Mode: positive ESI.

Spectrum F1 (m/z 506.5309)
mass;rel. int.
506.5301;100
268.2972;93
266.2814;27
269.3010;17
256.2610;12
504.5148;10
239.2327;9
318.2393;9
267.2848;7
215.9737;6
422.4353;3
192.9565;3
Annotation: Best ion formula, uncertain: C34H68NO+. Some main peaks are unassigned, so the spectrum may be mixed. Retention 581 s.

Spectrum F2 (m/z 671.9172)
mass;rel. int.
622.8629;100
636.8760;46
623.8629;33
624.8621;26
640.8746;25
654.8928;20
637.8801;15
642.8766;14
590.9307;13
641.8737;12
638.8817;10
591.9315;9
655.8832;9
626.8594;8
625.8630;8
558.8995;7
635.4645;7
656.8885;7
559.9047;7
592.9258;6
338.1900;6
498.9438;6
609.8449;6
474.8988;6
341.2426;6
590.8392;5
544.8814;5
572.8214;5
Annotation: Likely inorganic or metal-containing ion. Retention 387 s.

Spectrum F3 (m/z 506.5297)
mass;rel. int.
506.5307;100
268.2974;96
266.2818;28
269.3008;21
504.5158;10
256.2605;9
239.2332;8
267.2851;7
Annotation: Best ion formula, uncertain: C34H68NO+. Retention 613 s.

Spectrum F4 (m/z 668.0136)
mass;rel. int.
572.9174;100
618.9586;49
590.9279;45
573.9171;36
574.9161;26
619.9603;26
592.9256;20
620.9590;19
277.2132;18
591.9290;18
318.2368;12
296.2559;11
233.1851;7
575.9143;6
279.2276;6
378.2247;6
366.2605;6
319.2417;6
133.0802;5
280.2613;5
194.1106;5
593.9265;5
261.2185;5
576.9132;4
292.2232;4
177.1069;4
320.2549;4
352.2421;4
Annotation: Likely inorganic or metal-containing ion. Retention 569 s.

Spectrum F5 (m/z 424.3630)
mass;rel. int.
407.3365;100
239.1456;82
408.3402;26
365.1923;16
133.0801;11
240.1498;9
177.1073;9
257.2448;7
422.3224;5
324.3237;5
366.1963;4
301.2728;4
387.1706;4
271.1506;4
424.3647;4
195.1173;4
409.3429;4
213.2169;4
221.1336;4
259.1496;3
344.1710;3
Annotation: Likely Laureth-5, CCCCCCCCCCCCOCCOCCOCCOCCOCCO or a close isomer (C22H46O6, [M+NH4]+). Retention 630 s.

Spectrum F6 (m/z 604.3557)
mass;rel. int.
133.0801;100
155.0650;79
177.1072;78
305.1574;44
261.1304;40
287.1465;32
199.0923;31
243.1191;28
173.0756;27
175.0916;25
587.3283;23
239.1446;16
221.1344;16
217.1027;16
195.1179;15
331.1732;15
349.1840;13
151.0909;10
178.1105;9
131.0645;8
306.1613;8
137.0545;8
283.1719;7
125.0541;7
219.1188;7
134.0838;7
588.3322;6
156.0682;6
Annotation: Composition C26H54NO14+; not identified further. A better scan would help confirm this. Some main peaks are unassigned, so the spectrum may be mixed. Retention 280 s.

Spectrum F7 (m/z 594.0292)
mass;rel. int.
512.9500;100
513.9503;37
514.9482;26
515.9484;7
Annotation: Likely inorganic or metal-containing ion. Retention 494 s.

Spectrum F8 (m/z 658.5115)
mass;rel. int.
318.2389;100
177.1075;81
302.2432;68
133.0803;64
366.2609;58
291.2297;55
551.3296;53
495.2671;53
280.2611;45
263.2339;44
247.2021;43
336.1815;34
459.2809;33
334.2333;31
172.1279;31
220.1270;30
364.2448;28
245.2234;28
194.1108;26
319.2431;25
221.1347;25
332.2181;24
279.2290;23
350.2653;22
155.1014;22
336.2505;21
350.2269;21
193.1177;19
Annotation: Best ion formula, uncertain: C33H72NO11+. This spectrum alone may not be enough to confirm it. Retention 639 s.

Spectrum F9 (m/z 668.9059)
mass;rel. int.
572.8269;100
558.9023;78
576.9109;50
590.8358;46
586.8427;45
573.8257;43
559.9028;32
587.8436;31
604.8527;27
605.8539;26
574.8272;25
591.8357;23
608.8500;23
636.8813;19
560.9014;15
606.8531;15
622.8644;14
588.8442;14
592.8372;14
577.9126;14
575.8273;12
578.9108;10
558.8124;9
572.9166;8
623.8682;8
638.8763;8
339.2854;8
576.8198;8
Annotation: Likely inorganic or metal-containing ion. Retention 432 s.

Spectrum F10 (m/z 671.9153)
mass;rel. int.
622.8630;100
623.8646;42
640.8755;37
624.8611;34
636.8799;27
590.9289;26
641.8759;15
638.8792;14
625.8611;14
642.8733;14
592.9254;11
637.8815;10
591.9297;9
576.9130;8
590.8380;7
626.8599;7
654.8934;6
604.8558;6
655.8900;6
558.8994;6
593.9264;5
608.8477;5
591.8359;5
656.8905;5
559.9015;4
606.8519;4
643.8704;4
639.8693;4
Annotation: Likely inorganic or metal-containing ion. Retention 400 s.

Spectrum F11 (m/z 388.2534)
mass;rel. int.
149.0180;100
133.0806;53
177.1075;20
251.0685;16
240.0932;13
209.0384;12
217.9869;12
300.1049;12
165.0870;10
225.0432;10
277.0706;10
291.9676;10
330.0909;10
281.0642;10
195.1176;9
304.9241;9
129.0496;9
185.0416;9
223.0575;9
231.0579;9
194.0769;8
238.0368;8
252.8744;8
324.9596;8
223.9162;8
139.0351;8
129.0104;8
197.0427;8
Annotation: Best ion formula, uncertain: C16H38NO9+. A better scan would help confirm this. Some main peaks are unassigned, so the spectrum may be mixed. Retention 176 s.

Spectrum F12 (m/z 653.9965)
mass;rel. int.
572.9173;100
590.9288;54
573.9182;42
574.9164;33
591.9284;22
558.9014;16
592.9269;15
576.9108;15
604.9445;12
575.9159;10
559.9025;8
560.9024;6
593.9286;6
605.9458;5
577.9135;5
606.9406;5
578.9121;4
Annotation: Likely inorganic or metal-containing ion. Retention 511 s.

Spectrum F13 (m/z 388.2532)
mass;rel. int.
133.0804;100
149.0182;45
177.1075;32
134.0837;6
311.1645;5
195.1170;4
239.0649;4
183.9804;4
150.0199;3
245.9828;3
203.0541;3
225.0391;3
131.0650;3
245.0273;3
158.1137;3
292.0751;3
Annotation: Best ion formula, uncertain: C16H38NO9+. Some main peaks are unassigned, so the spectrum may be mixed. Retention 179 s.

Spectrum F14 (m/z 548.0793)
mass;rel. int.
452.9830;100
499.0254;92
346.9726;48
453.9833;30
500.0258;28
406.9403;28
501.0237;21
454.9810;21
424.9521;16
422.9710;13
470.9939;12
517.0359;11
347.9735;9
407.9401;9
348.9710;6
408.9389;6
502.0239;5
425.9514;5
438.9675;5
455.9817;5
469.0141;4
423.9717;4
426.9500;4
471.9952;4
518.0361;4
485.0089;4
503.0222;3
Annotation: Likely inorganic or metal-containing ion. Retention 538 s.

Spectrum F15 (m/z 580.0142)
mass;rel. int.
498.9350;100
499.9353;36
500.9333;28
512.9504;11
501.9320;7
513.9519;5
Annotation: Likely inorganic or metal-containing ion. Retention 443 s.

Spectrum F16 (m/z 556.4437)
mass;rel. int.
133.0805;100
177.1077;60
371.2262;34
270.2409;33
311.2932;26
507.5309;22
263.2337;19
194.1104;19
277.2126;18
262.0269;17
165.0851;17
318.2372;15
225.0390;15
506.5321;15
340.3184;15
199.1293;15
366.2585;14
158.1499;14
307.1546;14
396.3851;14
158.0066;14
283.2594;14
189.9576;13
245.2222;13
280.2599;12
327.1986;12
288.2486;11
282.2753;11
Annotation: Best ion formula, uncertain: C28H62NO9+. A better scan would help confirm this. Some main peaks are unassigned, so the spectrum may be mixed. Retention 624 s.

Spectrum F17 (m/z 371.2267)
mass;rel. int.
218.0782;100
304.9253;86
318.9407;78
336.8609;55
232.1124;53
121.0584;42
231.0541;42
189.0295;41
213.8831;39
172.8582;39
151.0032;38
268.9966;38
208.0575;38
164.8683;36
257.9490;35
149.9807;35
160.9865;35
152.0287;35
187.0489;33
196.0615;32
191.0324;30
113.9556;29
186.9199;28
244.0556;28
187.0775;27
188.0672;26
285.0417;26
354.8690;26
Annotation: Best ion formula, uncertain: C16H35O9+. Another ion of the same compound would help confirm this. Some main peaks are unassigned, so the spectrum may be mixed. Retention 182 s.

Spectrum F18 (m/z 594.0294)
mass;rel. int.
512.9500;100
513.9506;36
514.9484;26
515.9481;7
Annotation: Likely inorganic or metal-containing ion. Retention 485 s.

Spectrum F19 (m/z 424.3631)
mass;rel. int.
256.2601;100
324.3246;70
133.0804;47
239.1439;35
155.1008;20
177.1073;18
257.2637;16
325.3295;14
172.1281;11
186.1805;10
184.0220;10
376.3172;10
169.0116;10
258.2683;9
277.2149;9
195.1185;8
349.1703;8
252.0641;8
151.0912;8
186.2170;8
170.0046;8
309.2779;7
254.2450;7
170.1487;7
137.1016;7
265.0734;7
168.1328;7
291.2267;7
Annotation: Best ion formula, uncertain: C22H50NO6+. Retention 619 s.

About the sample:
Sample origin: Aspergillus fumigatus
Mass spectrometer: impact II
This injection: strain: CBS144.89; medium: AF6
Data set: Aspergillus fumigatus CBS144.89 in different media
Repository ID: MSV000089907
